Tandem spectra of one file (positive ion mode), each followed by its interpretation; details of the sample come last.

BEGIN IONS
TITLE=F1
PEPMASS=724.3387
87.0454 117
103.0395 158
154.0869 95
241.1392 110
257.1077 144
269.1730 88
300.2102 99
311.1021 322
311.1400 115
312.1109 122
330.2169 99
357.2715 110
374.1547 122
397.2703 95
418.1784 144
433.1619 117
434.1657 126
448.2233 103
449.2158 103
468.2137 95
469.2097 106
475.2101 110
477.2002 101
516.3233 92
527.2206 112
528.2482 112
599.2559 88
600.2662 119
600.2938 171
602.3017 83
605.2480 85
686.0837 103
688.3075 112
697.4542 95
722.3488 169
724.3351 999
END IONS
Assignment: By mass alone: 154.0869 C8H12NO2+, 103.0395 C4H7O3+. RT = 4.3 min

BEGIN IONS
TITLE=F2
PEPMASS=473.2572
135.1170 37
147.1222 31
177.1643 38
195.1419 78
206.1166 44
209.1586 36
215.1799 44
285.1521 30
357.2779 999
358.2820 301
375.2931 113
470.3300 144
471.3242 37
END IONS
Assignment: Best ion formula, uncertain: C24H41O7S+. A better scan would help confirm this. Much of the strong signal is not assigned to this ion. RT = 4.3 min

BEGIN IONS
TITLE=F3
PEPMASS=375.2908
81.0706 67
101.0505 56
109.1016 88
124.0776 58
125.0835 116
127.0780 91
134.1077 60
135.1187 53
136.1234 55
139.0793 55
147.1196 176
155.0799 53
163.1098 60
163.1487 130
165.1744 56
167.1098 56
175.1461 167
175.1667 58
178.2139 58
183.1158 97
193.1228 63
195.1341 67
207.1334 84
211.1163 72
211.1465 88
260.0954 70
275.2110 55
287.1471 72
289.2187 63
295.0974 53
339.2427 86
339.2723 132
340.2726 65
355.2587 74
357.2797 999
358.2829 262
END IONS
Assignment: Best ion formula, uncertain: C24H39O3+. Estimated probability 0.86. RT = 4.3 min.
Peak assignments: 81.0706: C6H9+; 109.1016: C8H13+; 163.1487: C12H19+; 183.1158: C14H15+; 193.1228: C12H17O2+; 357.2797: C24H37O2+ (H2O lost)

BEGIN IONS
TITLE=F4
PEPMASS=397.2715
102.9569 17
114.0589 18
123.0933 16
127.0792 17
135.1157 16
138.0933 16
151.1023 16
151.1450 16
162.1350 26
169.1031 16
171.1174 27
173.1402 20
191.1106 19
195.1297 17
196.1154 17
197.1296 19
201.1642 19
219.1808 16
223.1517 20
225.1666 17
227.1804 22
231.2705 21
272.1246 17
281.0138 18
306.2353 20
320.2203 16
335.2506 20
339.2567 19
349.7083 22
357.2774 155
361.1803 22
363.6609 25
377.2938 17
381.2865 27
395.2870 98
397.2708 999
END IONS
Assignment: Composition C24H38NaO3+; not identified further. This ion alone may not settle the call. RT = 4.3 min

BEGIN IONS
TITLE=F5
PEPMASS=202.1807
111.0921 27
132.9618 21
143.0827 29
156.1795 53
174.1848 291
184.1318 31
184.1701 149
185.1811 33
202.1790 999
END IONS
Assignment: C11H24NO2+; most likely C11H23NO2 as [M+H]+. No structure assigned. A better scan would help confirm this. Estimated probability 0.90. RT = 4.3 min.
Peak assignments: 174.1848: C10H24NO+ (CO lost); 184.1701: C11H22NO+ (H2O lost); 202.1790: precursor

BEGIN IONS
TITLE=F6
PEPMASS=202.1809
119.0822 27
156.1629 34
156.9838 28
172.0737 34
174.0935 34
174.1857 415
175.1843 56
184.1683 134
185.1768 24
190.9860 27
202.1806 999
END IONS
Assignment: C11H24NO2+; most likely C11H23NO2 as [M+H]+. No structure assigned. A better scan would help confirm this. Estimated probability 0.89. RT = 4.3 min.
Peak assignments: 174.1857: C10H24NO+ (CO lost); 184.1683: C11H22NO+ (H2O lost); 202.1806: precursor

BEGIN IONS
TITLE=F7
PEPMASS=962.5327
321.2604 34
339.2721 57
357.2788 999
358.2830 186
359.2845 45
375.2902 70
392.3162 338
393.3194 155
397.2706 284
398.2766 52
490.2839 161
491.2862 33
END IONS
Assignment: Best ion formula, uncertain: C48H84NO14S2+. This ion alone may not settle the call. Estimated probability 0.75. RT = 4.4 min.
Peak assignments: 339.2721: C21H39OS+; 357.2788: C24H37O2+; 397.2706: C26H37O3+

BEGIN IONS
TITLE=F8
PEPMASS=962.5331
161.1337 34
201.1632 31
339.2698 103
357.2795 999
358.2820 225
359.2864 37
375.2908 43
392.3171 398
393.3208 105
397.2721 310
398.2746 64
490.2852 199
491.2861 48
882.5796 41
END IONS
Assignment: Best ion formula, uncertain: C48H84NO14S2+. This ion alone may not settle the call. Estimated probability 0.80. RT = 4.4 min.
Peak assignments: 339.2698: C21H39OS+; 397.2721: C26H37O3+; 882.5796: C48H84NO11S+ (SO3 lost)

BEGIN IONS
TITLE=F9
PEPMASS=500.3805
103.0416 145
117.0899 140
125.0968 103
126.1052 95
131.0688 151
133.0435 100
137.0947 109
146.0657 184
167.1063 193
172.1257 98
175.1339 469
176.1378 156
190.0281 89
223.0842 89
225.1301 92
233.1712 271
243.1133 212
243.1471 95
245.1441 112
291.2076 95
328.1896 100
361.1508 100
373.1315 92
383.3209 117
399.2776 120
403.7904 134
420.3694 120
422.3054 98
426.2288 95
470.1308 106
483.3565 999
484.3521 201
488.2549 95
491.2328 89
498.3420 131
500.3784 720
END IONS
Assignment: Composition C24H54NO9+; not identified further. A better scan would help confirm this. RT = 4.4 min

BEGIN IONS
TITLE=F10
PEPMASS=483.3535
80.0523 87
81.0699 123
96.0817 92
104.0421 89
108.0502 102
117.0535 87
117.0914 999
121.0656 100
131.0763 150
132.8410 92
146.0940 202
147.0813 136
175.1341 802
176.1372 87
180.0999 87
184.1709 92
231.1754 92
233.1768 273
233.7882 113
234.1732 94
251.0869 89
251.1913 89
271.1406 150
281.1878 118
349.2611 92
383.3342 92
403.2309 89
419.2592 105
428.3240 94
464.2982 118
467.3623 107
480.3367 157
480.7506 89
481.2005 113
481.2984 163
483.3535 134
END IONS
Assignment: [M+H]+ of C24H50O9, probably PPG (8), CC(O)COC(C)COC(C)COC(C)COC(C)COC(C)COC(C)COC(C)CO. RT = 4.4 min

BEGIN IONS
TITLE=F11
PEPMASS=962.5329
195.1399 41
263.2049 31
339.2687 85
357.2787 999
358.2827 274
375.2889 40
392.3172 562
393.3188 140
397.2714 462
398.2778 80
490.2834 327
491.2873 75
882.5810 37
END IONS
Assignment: Best ion formula, uncertain: C48H84NO14S2+. This ion alone may not settle the call. Estimated probability 0.79. RT = 4.4 min.
Peak assignments: 357.2787: C24H37O2+; 397.2714: C26H37O3+

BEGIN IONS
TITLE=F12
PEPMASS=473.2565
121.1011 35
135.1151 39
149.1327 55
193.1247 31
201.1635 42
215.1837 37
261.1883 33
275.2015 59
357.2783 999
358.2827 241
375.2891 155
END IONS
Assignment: Composition C24H41O7S+; not identified further. Much of the strong signal is not assigned to this ion. RT = 4.4 min

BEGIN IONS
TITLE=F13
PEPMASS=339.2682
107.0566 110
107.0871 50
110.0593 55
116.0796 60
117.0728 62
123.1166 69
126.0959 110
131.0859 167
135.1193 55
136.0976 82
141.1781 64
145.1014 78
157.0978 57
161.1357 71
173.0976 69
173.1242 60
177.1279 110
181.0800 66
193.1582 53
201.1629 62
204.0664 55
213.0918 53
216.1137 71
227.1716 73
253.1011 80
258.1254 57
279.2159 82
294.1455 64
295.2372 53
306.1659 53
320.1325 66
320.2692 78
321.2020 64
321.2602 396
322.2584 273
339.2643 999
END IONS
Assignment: By mass alone: 145.1014 C11H13+, 136.0976 C5H14NO3+, 131.0859 C10H11+, 123.1166 C9H15+. RT = 4.4 min

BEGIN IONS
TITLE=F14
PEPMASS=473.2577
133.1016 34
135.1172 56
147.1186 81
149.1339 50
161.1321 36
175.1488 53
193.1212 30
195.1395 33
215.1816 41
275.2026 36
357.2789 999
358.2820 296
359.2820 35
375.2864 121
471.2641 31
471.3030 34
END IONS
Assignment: Composition C24H41O7S+; not identified further. A better scan would help confirm this. RT = 4.4 min

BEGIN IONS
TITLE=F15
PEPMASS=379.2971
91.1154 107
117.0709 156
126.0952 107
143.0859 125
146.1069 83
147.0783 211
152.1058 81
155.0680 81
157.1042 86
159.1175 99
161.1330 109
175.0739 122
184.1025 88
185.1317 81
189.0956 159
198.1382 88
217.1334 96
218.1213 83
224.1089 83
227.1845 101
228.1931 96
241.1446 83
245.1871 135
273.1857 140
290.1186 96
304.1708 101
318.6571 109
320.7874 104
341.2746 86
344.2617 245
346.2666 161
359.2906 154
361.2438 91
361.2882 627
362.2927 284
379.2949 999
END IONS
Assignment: Best ion formula, uncertain: C22H39N2O3+. A better scan would help confirm this. RT = 4.4 min

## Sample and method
Organism or sample type: Homo sapiens
MS platform: maXis
Study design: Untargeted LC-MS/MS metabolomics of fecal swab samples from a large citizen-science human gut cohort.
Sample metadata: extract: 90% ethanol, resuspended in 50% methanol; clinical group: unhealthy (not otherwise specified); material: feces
Dataset: AmericanGut3K dataset
